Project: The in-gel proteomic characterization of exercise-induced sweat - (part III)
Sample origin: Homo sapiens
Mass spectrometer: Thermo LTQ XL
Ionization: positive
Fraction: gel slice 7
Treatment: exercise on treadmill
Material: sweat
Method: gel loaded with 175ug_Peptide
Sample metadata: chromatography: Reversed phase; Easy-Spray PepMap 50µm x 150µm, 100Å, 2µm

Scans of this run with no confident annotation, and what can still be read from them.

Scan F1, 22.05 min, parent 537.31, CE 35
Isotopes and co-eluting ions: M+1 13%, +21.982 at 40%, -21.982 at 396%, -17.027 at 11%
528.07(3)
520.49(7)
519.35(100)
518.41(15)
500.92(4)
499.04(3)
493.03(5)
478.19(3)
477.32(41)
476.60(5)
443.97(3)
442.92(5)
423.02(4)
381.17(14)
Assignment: Ion formula probably C33H46O4P+. The call may need more than this one scan.

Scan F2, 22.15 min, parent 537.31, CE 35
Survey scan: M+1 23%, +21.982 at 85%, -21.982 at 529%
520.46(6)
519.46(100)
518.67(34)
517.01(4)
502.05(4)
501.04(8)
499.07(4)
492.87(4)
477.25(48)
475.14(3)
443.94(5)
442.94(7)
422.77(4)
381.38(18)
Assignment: Ion formula probably C33H46O4P+. The call may need more than this one scan.

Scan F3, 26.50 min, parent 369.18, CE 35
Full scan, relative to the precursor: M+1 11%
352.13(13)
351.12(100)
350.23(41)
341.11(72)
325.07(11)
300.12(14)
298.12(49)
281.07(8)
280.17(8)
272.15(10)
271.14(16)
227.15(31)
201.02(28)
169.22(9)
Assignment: Ion formula probably C16H25N4O6+. The call may need more than this one scan.

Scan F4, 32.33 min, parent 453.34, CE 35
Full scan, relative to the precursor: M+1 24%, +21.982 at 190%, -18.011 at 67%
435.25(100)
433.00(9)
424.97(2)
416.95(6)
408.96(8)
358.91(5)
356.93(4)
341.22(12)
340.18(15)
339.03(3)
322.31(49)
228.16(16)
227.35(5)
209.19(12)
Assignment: Ion formula probably C24H45N4O4+. The call may need more than this one scan.

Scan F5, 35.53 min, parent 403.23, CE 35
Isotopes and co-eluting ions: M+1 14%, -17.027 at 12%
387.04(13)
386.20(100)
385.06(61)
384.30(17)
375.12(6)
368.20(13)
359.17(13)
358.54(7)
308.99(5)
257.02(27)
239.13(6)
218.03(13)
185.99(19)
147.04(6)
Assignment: Ion formula probably C18H36NaO8+. The call may need more than this one scan.

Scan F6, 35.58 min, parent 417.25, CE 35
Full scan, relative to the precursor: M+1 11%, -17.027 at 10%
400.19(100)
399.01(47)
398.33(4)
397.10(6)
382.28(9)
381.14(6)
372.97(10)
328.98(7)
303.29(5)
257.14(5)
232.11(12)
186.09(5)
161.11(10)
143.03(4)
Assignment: Ion formula probably C19H38NaO8+. The call may need more than this one scan.

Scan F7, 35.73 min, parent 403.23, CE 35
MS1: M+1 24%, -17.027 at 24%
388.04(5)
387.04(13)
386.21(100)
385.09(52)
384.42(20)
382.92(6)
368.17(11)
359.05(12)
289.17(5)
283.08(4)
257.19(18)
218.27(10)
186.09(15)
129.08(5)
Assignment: Ion formula probably C18H36NaO8+. The call may need more than this one scan.

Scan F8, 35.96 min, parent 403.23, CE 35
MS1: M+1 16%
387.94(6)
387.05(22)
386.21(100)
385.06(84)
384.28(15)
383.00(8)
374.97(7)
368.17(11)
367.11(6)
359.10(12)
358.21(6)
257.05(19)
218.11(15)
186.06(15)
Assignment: Ion formula probably C18H36NaO8+. The call may need more than this one scan.
